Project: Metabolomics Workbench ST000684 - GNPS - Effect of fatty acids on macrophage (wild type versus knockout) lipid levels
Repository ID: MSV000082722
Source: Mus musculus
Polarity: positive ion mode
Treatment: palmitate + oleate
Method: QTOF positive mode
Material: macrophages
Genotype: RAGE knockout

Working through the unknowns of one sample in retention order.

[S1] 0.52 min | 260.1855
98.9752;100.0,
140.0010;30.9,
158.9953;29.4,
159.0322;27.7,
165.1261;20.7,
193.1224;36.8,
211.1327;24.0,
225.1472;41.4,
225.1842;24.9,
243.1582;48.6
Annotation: Best ion formula, uncertain: C13H26NO4+. Some main peaks are unassigned, so the spectrum may be mixed.

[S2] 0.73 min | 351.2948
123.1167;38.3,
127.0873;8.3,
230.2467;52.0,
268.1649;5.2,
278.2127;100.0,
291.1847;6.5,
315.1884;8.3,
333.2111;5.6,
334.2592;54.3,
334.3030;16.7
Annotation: Fragments with one fitting formula: 127.0873 C6H11N2O+, 123.1167 C9H15+. No formula scored well. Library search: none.

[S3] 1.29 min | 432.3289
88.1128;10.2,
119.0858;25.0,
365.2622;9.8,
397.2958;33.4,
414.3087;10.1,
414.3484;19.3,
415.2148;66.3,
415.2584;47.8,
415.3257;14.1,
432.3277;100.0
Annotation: Fragments with one fitting formula: 119.0858 C9H11+, 88.1128 C5H14N+. No formula scored well. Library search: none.
